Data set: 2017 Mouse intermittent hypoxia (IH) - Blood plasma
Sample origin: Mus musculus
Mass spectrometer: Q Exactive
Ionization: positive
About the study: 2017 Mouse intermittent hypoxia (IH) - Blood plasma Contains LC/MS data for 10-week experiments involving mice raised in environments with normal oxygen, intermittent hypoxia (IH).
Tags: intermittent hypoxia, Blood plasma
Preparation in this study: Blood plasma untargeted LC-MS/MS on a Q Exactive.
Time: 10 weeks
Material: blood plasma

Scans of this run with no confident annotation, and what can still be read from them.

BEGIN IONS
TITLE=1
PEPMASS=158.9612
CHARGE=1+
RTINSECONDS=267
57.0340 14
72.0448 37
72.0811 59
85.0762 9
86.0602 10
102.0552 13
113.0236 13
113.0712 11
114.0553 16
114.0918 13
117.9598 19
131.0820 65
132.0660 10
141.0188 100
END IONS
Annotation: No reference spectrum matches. No confident formula.

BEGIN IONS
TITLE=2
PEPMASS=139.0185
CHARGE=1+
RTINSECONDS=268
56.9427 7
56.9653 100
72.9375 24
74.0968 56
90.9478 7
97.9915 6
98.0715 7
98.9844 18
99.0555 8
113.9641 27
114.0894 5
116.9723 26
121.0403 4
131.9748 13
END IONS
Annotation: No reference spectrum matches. No confident formula.

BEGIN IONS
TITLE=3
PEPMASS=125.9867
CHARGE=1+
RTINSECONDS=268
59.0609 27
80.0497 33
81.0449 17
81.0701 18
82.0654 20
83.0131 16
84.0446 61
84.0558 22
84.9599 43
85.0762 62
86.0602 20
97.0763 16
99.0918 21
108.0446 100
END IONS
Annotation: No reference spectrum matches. No confident formula.

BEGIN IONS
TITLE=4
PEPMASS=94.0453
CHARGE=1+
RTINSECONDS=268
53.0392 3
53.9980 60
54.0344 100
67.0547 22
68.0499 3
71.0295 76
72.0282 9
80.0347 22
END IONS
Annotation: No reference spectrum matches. No confident formula.

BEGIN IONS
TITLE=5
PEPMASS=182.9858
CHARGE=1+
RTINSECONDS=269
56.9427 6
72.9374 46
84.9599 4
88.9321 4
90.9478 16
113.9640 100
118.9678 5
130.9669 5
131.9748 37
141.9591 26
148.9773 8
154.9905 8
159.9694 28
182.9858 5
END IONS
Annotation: Likely inorganic or metal-containing ion.

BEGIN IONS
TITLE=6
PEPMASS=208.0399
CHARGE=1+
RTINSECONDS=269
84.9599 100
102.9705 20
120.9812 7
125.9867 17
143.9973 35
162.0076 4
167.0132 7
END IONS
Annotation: Reads as calcium adduct ion (CaC7H10N3O2+).

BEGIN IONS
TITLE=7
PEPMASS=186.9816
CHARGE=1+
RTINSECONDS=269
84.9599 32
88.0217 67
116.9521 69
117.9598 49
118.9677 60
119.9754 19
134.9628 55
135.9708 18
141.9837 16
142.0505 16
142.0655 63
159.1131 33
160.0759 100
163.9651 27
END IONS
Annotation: Likely inorganic or metal-containing ion. A better scan would help confirm this.

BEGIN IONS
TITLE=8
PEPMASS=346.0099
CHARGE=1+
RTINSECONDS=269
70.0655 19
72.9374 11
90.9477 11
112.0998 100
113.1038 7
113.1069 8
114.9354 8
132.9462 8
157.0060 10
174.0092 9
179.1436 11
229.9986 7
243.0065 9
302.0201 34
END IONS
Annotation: Reads as iron adduct ion (FeC10H14N2O8+).
